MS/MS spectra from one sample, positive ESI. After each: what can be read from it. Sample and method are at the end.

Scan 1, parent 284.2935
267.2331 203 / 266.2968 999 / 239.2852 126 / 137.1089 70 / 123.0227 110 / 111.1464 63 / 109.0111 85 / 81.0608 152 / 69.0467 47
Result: Ion formula probably C18H38NO+. Some main peaks are unassigned, so the spectrum may be mixed. Retention 20.0 min.

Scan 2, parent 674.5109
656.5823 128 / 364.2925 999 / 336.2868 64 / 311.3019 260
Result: Ion formula probably C37H73NO7P+. This scan alone may not settle the call. Retention 54.6 min.

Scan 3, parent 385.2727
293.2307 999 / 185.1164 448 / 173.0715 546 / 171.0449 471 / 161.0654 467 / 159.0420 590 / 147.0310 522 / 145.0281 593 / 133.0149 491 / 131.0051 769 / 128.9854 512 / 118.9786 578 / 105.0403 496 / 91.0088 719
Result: Composition C25H37O3+; not identified further. This scan alone may not settle the call. Some main peaks are unassigned, so the spectrum may be mixed. Retention 60.7 min.

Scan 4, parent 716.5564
698.6327 113 / 378.3160 999 = C27H40N+ / 339.3000 287
Result: Ion C40H79NO7P+, likely [M+H]+ of C40H78NO7P; structure open. Likely class: Glycerophospholipids. This scan alone may not settle the call. Retention 58.5 min.

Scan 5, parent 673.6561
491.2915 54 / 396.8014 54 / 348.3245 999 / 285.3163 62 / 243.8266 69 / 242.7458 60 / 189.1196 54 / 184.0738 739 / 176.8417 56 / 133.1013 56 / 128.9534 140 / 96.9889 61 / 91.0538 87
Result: By mass alone: 133.1013 C10H13+, 91.0538 C7H7+. Retention 40.5 min.

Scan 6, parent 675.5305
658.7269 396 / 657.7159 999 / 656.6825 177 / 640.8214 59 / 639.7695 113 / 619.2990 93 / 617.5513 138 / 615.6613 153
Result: Likely inorganic or metal-containing ion. Retention 61.9 min.

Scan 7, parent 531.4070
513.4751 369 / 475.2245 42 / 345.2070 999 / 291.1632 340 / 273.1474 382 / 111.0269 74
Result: Ion formula probably C30H59O5S+. This scan alone may not settle the call. Retention 48.8 min.

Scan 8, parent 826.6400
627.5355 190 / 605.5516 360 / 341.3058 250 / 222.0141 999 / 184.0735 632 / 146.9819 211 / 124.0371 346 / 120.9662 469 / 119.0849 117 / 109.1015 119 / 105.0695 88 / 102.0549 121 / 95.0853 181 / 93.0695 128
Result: By mass alone: 109.1015 C8H13+, 105.0695 C8H9+, 102.0549 C4H8NO2+, 95.0853 C7H11+, 93.0695 C7H9+. Retention 54.9 min.

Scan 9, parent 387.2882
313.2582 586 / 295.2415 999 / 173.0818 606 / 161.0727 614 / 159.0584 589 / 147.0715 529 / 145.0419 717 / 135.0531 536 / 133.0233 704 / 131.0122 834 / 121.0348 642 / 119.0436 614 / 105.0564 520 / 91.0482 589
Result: Ion formula probably C25H39O3+. Some main peaks are unassigned, so the spectrum may be mixed. Retention 61.5 min.

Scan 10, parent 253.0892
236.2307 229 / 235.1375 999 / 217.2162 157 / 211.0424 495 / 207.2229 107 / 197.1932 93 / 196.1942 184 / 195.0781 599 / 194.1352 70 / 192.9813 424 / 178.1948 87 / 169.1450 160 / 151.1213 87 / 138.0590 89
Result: Mass differences fit C3H6 to 211.0424. Retention 34.6 min.

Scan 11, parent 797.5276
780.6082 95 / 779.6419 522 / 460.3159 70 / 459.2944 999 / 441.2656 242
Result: Ion formula probably C42H79NaO10P+. Retention 49.7 min.

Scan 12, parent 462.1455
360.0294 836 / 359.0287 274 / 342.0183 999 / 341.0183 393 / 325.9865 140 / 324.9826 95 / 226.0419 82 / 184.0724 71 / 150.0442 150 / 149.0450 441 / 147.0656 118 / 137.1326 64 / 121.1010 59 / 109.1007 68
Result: By mass alone: 147.0656 C6H11O4+, 137.1326 C10H17+, 121.1010 C9H13+, 109.1007 C8H13+. Retention 50.4 min.

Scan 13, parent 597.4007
581.4741 121 / 580.7186 65 / 525.3780 44 / 220.1392 703 / 219.1612 999 = C12H19N4+
Result: Tentatively Cn1c(=O)n(Cc2cc(C(C)(C)C)c(O)c(C(C)(C)C)c2)c(=O)n(Cc2cc(C(C)(C)C)c(O)c(C(C)(C)C)c2)c1=O (C34H49N3O5, [M+NH4]+). Another ion of the same compound would help confirm this. Retention 25.7 min.

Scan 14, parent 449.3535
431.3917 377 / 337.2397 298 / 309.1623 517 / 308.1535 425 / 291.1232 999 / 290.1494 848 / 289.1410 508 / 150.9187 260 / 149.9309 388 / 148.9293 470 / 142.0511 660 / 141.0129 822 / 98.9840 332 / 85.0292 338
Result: By mass alone: 85.0292 C4H5O2+. Retention 47.6 min.

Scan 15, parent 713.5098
713.5125 657 = precursor / 401.2461 87 = C21H38O5P+ / 375.2301 215 = C19H36O5P+ / 265.2531 105 = C18H33O+ / 239.2375 79 = C16H31O+ / 211.0370 580 = C6H12O6P+ / 195.0422 69 = C6H12O5P+ / 155.0107 999 = C3H8O5P+ / 137.0001 133 = C3H6O4P+ / 135.1171 69 = C10H15+ / 121.1014 71 = C9H13+ / 109.1012 116 = C8H13+ / 98.9841 110 = H4O4P+ / 95.0854 154 = C7H11+
Result: Tentatively the lipid PA 37:3 (C40H73O8P, [M+H]+). Retention 48.6 min.

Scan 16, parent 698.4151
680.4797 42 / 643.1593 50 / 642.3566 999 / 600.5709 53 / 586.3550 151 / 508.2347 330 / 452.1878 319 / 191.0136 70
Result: Mass differences fit C4H8 to 642.3566. Formula candidates: C42H56N3O6+ (62% of fragment height). Retention 29.0 min.

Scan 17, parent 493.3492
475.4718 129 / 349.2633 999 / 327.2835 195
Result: Composition C27H50NaO6+; not identified further. This scan alone may not settle the call. Some main peaks are unassigned, so the spectrum may be mixed. Retention 42.4 min.

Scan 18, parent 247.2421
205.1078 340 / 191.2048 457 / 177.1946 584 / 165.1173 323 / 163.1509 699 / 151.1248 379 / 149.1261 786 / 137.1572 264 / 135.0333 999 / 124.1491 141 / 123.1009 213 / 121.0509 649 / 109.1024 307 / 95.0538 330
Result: Composition C18H31+; not identified further. This scan alone may not settle the call. Some main peaks are unassigned, so the spectrum may be mixed. Retention 34.5 min.

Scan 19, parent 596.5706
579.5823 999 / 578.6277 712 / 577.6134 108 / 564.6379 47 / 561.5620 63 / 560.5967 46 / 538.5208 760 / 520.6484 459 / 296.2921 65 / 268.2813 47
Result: Likely inorganic or metal-containing ion. Retention 55.9 min.

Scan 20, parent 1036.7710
177.1122 280 = C8H17O4+ / 175.0959 52 = C8H15O4+ / 133.0860 999 = C6H13O3+ / 131.0705 80 = C6H11O3+ / 117.0908 196 = C6H13O2+ / 111.1168 56 = C8H15+ / 97.1008 96 = C7H13+
Result: Ion C52H110NO18+, likely [M+NH4]+ of C52H106O18; structure open. Retention 28.9 min.
Structure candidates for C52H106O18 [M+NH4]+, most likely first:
CCCCCCCCCCCCCCCCCCOCCOCCOCCOCCOCCOCCOCCOCCOCCOCCOCCOCCOCCOCCOCCOCCOCCO 0.48
not listed 0.52

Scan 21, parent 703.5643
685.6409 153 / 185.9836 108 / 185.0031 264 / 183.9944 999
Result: Ion formula probably C39H78N2O6P+. What was isolated is the M+2 isotope of that ion. Retention 45.7 min.

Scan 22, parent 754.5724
736.6190 131 / 613.6511 99 / 392.3410 999 / 390.3753 59 = C26H48NO+ / 364.2804 68 / 363.3543 355
Result: Composition C43H81NO7P+; not identified further. Likely class: Glycerophospholipids. This scan alone may not settle the call. Retention 59.1 min.

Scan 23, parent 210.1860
210.1857 999 = precursor / 193.1592 514 = C13H21O+ (loss of NH3) / 175.1485 414 = C13H19+ (loss of H2O + NH3) / 151.1485 64 = C11H19+ (loss of C2H5NO) / 149.1328 31 = C11H17+ (loss of C2H7NO) / 147.1171 29 = C11H15+ (loss of C2H9NO) / 135.1171 28 = C10H15+ (loss of C3H9NO) / 133.1016 40 = C10H13+ (loss of C3H11NO) / 128.1072 40 = C7H14NO+ (loss of C6H10) / 119.0858 35 / 114.0915 54 = C6H12NO+ (loss of C7H12) / 111.0805 23 = C7H11O+ (loss of C6H13N) / 109.1013 91 = C8H13+ / 95.0855 99 = C7H11+
Result: Tentatively the lipid FA 13:2 amide (C13H23NO, [M+H]+). Retention 21.3 min.

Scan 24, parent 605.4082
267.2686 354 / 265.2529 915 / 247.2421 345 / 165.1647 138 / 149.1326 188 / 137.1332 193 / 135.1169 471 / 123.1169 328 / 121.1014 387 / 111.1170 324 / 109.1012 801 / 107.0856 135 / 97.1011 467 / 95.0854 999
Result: By mass alone: 165.1647 C12H21+, 149.1326 C11H17+, 137.1332 C10H17+, 135.1169 C10H15+, 123.1169 C9H15+, 121.1014 C9H13+, 111.1170 C8H15+, 109.1012 C8H13+, 107.0856 C8H11+, 97.1011 C7H13+, 95.0854 C7H11+. Formula candidates: C32H61O8S+ (97% of fragment height). Retention 15.7 min.

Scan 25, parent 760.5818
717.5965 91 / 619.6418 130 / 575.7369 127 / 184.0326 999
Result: Ion formula probably C42H83NO8P+. This scan alone may not settle the call. Retention 49.9 min.

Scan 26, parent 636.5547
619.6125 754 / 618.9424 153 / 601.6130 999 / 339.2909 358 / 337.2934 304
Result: Ion formula probably C39H74NO5+. This scan alone may not settle the call. Some main peaks are unassigned, so the spectrum may be mixed. Retention 59.7 min.

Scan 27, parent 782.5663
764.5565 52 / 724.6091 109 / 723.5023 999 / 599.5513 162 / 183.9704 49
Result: Composition C42H82NNaO8P+; not identified further. This scan alone may not settle the call. Some main peaks are unassigned, so the spectrum may be mixed. Retention 31.3 min.

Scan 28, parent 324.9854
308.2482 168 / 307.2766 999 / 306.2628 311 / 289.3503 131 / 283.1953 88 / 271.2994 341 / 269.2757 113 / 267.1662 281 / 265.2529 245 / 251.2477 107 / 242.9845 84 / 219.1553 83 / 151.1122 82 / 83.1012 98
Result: Unassigned. Retention 50.5 min.

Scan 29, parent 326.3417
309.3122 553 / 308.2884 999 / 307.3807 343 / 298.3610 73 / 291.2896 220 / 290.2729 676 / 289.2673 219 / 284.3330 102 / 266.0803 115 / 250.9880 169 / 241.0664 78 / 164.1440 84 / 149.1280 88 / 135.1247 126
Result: Mass differences fit C2H2O to 284.3330. Retention 33.8 min.

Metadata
Organism: Homo sapiens
MS platform: LTQ Orbitrap Velos
Study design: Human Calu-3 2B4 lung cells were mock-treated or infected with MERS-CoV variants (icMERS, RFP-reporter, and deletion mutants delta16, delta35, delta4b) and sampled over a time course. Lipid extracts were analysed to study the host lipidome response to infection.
Time: 24 hours
Treatment: MERS-CoV delta35 mutant infection
Method: lipidomics, positive mode
Material: Calu-3 2B4 cells
Project: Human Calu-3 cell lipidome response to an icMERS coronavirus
